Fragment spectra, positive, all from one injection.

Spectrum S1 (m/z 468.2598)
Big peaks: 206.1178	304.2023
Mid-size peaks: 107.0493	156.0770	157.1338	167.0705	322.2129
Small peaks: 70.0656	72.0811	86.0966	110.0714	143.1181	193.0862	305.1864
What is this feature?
Low-mass fragments fit 167.0705 C9H11O3+, 157.1338 C8H17N2O+, 156.0770 C6H10N3O2+, 143.1181 C7H15N2O+, 110.0714 C5H8N3+, 107.0493 C7H7O+, 86.0966 C5H12N+, 72.0811 C4H10N+, 70.0656 C4H8N+. No confident formula. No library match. It comes off at 2.9 min.

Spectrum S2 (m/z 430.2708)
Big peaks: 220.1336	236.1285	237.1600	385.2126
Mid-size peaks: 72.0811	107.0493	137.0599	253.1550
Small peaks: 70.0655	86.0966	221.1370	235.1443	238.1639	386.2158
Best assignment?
Neutral losses: C2H7N to 385.2126. Candidate ion formulas, none certain: C24H36N3O4+ (score 0.72, explains 93%). Top candidate: [M+H]+ of C24H35N3O4. If C24H36N3O4+: peaks explained: 385.2126 C22H29N2O4+, 253.1550 C13H21N2O3+, 237.1600 C13H21N2O2+, 236.1285 C13H18NO3+, 235.1443 C13H19N2O2+, 220.1336 C13H18NO2+, 137.0599 C8H9O2+, 107.0493 C7H7O+, 86.0966 C5H12N+, 72.0811 C4H10N+, 70.0655 C4H8N+. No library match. It comes off at 2.9 min.

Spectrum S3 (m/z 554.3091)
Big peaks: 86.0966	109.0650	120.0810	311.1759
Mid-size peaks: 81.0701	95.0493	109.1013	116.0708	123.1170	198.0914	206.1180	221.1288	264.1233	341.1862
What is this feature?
Low-mass fragments fit 123.1170 C9H15+, 120.0810 C8H10N+, 116.0708 C5H10NO2+, 109.1013 C8H13+, 109.0650 C7H9O+, 95.0493 C6H7O+, 86.0966 C5H12N+, 81.0701 C6H9+. No confident formula. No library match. It comes off at 2.9 min.

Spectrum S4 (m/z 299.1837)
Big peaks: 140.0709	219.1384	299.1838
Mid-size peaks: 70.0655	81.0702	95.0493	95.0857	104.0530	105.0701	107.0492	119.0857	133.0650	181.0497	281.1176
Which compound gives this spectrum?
Low-mass fragments fit 119.0857 C9H11+, 107.0492 C7H7O+, 105.0701 C8H9+, 95.0857 C7H11+, 95.0493 C6H7O+, 81.0702 C6H9+, 70.0655 C4H8N+. No confident formula. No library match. It comes off at 2.9 min.

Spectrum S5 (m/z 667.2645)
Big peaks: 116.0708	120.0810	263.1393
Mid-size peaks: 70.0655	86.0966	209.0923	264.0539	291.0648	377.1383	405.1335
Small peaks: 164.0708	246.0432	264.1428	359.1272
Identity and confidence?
Tentative composition C30H43N4O11S+. Likely class: Carboxylic acids and derivatives. Estimated probability 0.74. It comes off at 2.9 min.
Fragment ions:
  405.1335 C16H25N2O8S+
  264.0539 C9H14NO6S+
  263.1393 C14H19N2O3+
  246.0432 C9H12NO5S+
  209.0923 C10H13N2O3+
  164.0708 C9H10NO2+
  120.0810 C8H10N+
  116.0708 C5H10NO2+
  86.0966 C5H12N+
  70.0655 C4H8N+

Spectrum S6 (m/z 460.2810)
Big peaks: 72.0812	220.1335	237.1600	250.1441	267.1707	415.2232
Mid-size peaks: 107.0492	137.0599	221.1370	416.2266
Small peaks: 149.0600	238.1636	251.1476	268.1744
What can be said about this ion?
Tentative composition C25H38N3O5+. Another ion of the same compound would help confirm this. Estimated probability 0.74. It comes off at 2.9 min.
Fragment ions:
  415.2232 C23H31N2O5+
  267.1707 C14H23N2O3+
  250.1441 C14H20NO3+
  237.1600 C13H21N2O2+
  220.1335 C13H18NO2+
  149.0600 C9H9O2+
  137.0599 C8H9O2+
  107.0492 C7H7O+
  72.0812 C4H10N+

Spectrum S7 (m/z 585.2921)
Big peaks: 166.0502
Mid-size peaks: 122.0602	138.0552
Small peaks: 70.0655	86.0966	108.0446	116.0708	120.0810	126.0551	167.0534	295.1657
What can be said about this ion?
Tentative composition C30H41N4O8+. Another ion of the same compound would help confirm this. Estimated probability 0.71. It comes off at 2.9 min.
Fragment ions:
  295.1657 C15H23N2O4+
  166.0502 C8H8NO3+
  138.0552 C7H8NO2+
  126.0551 C6H8NO2+
  122.0602 C7H8NO+
  120.0810 C8H10N+
  116.0708 C5H10NO2+
  108.0446 C6H6NO+
  86.0966 C5H12N+
  70.0655 C4H8N+

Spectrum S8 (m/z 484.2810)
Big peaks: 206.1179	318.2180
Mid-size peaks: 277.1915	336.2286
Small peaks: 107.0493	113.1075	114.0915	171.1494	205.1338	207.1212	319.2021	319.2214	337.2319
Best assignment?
Tentatively CC(=O)NCCCCN(CCCNC(=O)CCc1ccc(O)cc1)C(=O)CCc1ccc(O)cc1 (C27H37N3O5, [M+H]+). Likely class: Phenols. Estimated probability 0.66. It comes off at 2.9 min.
Candidates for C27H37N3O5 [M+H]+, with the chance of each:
  CC(=O)NCCCCN(CCCNC(=O)CCc1ccc(O)cc1)C(=O)CCc1ccc(O)cc1 (0.66)
  other (0.34)
Fragment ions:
  336.2286 C18H30N3O3+
  319.2021 C18H27N2O3+
  318.2180 C18H28N3O2+
  277.1915 C16H25N2O2+
  206.1179 C12H16NO2+
  205.1338 C12H17N2O+
  171.1494 C9H19N2O+
  114.0915 C6H12NO+
  113.1075 C6H13N2+
  107.0493 C7H7O+

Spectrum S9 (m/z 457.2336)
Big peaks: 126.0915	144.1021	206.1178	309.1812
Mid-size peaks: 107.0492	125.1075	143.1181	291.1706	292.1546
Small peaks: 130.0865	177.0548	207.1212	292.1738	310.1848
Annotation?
Tentative composition C25H33N2O6+. Estimated probability 0.50. It comes off at 2.9 min.
Candidates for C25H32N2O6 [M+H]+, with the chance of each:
  O=C(O)CCCN(CCCNC(=O)CCc1ccc(O)cc1)C(=O)CCc1ccc(O)cc1 (in silico) (0.12)
  other (0.88)
Fragment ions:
  309.1812 C16H25N2O4+
  292.1546 C16H22NO4+
  291.1706 C16H23N2O3+
  206.1178 C12H16NO2+
  177.0548 C10H9O3+
  144.1021 C7H14NO2+
  143.1181 C7H15N2O+
  130.0865 C6H12NO2+
  126.0915 C7H12NO+
  125.1075 C7H13N2+
  107.0492 C7H7O+

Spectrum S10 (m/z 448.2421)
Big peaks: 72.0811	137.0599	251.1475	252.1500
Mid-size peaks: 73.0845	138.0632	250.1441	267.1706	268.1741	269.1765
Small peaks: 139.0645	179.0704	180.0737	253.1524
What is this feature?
Low-mass fragments fit 137.0599 C8H9O2+, 72.0811 C4H10N+. No confident formula. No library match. It comes off at 2.9 min.

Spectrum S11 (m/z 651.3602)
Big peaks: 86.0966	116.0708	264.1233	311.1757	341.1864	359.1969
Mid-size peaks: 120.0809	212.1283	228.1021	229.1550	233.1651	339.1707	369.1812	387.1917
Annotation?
Tentative composition C32H51N4O10+. Estimated probability 0.64. It comes off at 2.9 min.
Fragment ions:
  387.1917 C21H27N2O5+
  369.1812 C21H25N2O4+
  359.1969 C20H27N2O4+
  341.1864 C20H25N2O3+
  339.1707 C20H23N2O3+
  311.1757 C19H23N2O2+
  264.1233 C14H18NO4+
  233.1651 C14H21N2O+
  229.1550 C11H21N2O3+
  228.1021 C14H14NO2+
  212.1283 C11H18NO3+
  120.0809 C8H10N+
  116.0708 C5H10NO2+
  86.0966 C5H12N+

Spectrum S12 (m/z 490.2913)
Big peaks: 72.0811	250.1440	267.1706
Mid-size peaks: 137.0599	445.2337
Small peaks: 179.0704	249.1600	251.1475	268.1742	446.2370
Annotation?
Tentative composition C26H40N3O6+. Estimated probability 0.55. It comes off at 2.9 min.
Fragment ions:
  445.2337 C24H33N2O6+
  267.1706 C14H23N2O3+
  250.1440 C14H20NO3+
  249.1600 C14H21N2O2+
  179.0704 C10H11O3+
  137.0599 C8H9O2+
  72.0811 C4H10N+

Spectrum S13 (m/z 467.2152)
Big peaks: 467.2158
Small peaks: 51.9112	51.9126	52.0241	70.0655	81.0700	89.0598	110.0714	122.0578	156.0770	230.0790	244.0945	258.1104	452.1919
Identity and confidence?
Ion formula C24H32N2NaO6+; adduct and structure open. Another ion of the same compound would help confirm this. It comes off at 2.9 min.

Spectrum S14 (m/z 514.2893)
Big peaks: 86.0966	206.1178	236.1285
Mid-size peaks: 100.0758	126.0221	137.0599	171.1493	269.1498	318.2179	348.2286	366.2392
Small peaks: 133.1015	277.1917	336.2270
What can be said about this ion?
Low-mass fragments fit 171.1493 C9H19N2O+, 137.0599 C8H9O2+, 133.1015 C10H13+, 100.0758 C5H10NO+, 86.0966 C5H12N+. No confident formula. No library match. It comes off at 3.0 min.

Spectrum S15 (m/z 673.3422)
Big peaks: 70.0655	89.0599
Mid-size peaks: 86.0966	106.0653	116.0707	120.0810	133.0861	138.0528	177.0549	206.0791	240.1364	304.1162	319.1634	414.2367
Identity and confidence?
Tentative composition C32H50N4NaO10+. Estimated probability 0.52. It comes off at 3.0 min.
Fragment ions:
  414.2367 C21H33N3NaO4+
  319.1634 C15H24N2NaO4+
  304.1162 C14H19NNaO5+
  240.1364 C14H19NNaO+
  206.0791 C9H13NNaO3+
  177.0549 C10H9O3+
  138.0528 C5H9NNaO2+
  133.0861 C6H13O3+
  120.0810 C8H10N+
  116.0707 C5H10NO2+
  106.0653 C7H8N+
  89.0599 C4H9O2+
  86.0966 C5H12N+
  70.0655 C4H8N+

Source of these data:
Sample origin: Mus musculus
MS platform: Q Exactive
Sample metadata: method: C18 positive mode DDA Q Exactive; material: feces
Project: Maternal Infant Mouse Antibiotics
